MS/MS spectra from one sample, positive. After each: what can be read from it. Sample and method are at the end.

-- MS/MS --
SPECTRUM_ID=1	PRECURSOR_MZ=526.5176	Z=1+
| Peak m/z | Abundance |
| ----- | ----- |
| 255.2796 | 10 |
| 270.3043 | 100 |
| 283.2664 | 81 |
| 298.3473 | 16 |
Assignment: Ion formula C33H68NO3+; adduct and structure open. This scan alone may not settle the call. RT 22.7 min.

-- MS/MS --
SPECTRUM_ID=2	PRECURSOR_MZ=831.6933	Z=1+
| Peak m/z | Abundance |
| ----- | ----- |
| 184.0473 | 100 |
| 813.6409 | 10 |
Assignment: Likely formula C47H95N2O7P ([M+H]+, ion C47H96N2O7P+). This scan alone may not settle the call. RT 22.4 min.

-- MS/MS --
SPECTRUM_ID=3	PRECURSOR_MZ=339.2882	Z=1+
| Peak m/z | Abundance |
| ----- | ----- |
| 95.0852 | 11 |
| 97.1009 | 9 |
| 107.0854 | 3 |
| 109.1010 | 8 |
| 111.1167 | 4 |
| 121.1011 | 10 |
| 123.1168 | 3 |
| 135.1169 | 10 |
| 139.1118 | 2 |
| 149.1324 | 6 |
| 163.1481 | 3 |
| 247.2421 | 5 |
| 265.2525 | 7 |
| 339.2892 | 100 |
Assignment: Likely formula C21H40O4 ([M+H-H2O]+, ion C21H39O3+). RT 23.2 min.

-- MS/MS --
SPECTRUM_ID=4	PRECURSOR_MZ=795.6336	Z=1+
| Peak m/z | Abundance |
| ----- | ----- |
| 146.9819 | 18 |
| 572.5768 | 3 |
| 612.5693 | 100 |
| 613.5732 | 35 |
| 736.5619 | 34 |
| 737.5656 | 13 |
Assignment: Likely formula C44H89N2O6P ([M+Na]+, ion C44H89N2NaO6P+). Likely class: Sphingolipids. RT 22.5 min.

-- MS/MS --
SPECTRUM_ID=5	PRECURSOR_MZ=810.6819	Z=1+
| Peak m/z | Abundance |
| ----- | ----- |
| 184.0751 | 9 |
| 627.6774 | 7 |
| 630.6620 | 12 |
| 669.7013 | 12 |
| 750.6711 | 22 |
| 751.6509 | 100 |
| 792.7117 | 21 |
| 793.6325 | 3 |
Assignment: Ion formula C48H92NO8+; adduct and structure open. This scan alone may not settle the call. RT 23.3 min.

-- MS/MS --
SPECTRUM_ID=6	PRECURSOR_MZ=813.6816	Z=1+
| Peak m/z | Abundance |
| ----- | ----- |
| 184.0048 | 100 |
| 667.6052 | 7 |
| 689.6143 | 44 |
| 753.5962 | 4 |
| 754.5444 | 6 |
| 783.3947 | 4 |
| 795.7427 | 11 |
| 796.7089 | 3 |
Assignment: Best ion formula, uncertain: C47H94N2O6P+. This scan alone may not settle the call. RT 22.7 min.

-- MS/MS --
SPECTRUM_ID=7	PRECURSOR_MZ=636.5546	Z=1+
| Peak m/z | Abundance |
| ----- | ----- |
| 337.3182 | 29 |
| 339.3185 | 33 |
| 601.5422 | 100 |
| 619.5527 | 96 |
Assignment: Best ion formula, uncertain: C39H74NO5+. This scan alone may not settle the call. RT 22.3 min.

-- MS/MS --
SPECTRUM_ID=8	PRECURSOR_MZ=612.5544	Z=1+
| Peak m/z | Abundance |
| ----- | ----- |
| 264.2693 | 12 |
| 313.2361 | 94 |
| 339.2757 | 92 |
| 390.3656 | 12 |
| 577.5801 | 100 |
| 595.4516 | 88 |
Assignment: Best ion formula, uncertain: C37H74NO5+. RT 23.1 min.

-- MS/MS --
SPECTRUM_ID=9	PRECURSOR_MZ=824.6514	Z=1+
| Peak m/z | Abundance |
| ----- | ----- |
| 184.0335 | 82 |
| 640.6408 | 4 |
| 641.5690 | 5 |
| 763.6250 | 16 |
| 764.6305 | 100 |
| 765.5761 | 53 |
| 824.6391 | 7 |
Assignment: Likely formula C48H90NO7P ([M+H]+, ion C48H91NO7P+). This scan alone may not settle the call. RT 22.5 min.

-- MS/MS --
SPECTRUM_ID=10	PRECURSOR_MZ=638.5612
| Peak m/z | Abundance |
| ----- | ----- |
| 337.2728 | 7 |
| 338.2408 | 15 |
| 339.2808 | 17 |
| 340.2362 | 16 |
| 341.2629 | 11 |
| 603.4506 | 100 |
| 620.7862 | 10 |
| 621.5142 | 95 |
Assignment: Best ion formula, uncertain: C39H74NO5+. The selected precursor is its M+2 isotope peak. RT 22.3 min.

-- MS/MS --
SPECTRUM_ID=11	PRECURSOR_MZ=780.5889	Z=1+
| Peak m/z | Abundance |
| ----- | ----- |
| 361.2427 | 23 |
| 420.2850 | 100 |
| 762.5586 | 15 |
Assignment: Best ion formula, uncertain: C45H83NO7P+. This scan alone may not settle the call. RT 22.9 min.

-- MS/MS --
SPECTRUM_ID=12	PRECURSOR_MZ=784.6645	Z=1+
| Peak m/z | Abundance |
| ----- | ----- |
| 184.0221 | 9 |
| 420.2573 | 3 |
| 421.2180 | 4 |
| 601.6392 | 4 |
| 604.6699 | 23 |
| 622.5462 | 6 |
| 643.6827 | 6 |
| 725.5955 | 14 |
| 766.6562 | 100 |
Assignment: Probably HexCer 40:1;O2, C46H89NO8, as [M+H]+. This scan alone may not settle the call. RT 23.4 min.

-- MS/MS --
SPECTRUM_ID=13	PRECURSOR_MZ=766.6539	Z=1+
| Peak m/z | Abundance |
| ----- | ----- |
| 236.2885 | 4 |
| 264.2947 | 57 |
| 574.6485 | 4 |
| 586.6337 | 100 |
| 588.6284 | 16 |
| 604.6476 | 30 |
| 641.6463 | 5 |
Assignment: Ion formula C46H88NO7+; adduct and structure open. This scan alone may not settle the call. RT 23.4 min.

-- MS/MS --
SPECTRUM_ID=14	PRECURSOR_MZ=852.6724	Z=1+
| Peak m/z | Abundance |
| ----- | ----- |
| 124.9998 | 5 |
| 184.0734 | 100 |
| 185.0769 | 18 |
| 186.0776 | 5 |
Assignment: [M+H]+ of PC O-42:5, C50H92NO7P. The selected precursor is its M+2 isotope peak. RT 22.8 min.

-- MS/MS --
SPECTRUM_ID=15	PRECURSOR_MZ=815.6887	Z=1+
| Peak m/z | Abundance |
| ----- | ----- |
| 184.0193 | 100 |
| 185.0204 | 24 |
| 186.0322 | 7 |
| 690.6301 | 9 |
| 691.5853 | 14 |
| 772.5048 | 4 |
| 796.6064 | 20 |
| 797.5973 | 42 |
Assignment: Best ion formula, uncertain: C47H94N2O6P+. The selected precursor is its M+2 isotope peak. RT 22.8 min.

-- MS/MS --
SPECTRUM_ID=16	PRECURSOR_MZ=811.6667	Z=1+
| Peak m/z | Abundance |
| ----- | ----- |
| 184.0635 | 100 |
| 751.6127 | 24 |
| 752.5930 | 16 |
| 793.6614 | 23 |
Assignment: Tentatively the lipid SM 42:3;O2 (C47H91N2O6P, [M+H]+). RT 22.3 min.

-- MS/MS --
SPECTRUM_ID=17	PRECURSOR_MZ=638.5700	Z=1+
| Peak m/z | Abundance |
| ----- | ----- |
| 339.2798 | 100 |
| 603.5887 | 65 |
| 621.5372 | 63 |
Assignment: Best ion formula, uncertain: C39H76NO5+. RT 23.2 min.

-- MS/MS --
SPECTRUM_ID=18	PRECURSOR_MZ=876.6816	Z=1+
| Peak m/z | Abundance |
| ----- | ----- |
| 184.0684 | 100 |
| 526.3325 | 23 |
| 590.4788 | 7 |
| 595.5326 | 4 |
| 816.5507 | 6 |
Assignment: Best ion formula, uncertain: C52H95NO7P+. This scan alone may not settle the call. Much of the strong signal is not assigned to this ion. RT 23.6 min.

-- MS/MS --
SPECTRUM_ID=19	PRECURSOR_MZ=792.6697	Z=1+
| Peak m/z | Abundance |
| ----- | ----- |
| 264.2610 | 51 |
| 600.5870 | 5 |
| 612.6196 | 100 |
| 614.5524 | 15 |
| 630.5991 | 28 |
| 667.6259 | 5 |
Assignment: Tentatively the lipid HexCer 42:2;O2 (C48H91NO8, [M+H-H2O]+). This scan alone may not settle the call. RT 23.3 min.

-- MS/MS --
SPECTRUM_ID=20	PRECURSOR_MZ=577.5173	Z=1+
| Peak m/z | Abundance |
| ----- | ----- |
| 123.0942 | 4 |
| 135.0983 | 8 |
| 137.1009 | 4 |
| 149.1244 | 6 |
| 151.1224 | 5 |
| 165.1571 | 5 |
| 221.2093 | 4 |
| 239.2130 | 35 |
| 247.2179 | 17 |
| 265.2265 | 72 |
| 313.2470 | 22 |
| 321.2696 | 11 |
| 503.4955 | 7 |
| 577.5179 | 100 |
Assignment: Ion formula C37H69O4+; adduct and structure open. This scan alone may not settle the call. Much of the strong signal is not assigned to this ion. RT 23.1 min.

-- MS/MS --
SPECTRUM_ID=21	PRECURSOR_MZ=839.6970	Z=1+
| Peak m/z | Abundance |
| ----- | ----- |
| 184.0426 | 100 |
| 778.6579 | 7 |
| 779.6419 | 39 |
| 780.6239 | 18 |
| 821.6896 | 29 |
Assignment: Tentatively the lipid SM 44:3;O2 (C49H95N2O6P, [M+H]+). This scan alone may not settle the call. RT 23.2 min.

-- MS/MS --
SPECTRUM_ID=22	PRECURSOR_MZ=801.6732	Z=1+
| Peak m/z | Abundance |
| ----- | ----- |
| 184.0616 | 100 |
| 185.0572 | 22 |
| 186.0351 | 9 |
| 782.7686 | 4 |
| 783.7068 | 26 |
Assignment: Tentatively the lipid SM 41:2;O2 (C46H91N2O6P, [M+H]+). The selected precursor is its M+2 isotope peak. RT 22.7 min.

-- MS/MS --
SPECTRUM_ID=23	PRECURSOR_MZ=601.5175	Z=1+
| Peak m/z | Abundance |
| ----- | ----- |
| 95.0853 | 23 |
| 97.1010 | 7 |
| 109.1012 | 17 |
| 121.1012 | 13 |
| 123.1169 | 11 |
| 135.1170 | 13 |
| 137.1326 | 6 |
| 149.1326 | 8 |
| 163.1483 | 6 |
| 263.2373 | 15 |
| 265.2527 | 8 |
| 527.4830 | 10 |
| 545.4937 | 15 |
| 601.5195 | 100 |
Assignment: Best ion formula, uncertain: C39H69O4+. RT 22.3 min.

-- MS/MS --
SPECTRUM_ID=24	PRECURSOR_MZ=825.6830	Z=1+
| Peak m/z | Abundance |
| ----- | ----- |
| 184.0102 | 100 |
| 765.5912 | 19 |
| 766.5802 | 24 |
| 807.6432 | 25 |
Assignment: Ion formula C48H94N2O6P+; adduct and structure open. This scan alone may not settle the call. RT 22.6 min.

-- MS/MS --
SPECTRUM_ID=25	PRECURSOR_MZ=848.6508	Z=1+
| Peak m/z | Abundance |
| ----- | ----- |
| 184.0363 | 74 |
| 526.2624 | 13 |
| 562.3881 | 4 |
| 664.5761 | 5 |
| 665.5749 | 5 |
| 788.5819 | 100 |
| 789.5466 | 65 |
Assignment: Best ion formula, uncertain: C50H91NO7P+. This scan alone may not settle the call. Much of the strong signal is not assigned to this ion. RT 22.6 min.

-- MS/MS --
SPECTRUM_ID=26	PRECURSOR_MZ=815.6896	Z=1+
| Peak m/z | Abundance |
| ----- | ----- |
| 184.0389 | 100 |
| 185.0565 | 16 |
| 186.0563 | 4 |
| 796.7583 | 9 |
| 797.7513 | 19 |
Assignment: Tentatively the lipid SM 42:2;O2 (C47H93N2O6P, [M+H]+). The selected precursor is its M+2 isotope peak. RT 23.3 min.

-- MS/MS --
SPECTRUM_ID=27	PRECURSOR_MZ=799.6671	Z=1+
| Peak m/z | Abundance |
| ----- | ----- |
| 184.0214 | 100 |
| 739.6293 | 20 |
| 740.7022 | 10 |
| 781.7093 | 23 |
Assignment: Best ion formula, uncertain: C46H92N2O6P+. This scan alone may not settle the call. Much of the strong signal is not assigned to this ion. RT 22.9 min.

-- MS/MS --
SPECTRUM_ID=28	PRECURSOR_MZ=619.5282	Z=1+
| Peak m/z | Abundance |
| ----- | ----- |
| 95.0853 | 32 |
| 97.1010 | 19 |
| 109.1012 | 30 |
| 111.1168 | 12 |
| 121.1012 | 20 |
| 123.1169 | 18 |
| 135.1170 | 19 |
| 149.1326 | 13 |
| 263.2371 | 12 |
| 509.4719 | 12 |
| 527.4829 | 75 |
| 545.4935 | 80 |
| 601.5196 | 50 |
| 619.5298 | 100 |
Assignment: Likely formula C39H70O5 ([M+H]+, ion C39H71O5+). RT 22.3 min.

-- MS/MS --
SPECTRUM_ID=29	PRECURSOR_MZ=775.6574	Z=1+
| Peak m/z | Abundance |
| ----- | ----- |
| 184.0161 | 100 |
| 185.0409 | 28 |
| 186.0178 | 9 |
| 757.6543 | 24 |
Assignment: Tentatively the lipid SM 39:1;O2 (C44H89N2O6P, [M+H]+). The selected precursor is its M+2 isotope peak. RT 22.5 min.

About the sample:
Species: Homo sapiens
Material: plasma
Method: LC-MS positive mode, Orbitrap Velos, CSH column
Extract: modified Folch chloroform/methanol
Data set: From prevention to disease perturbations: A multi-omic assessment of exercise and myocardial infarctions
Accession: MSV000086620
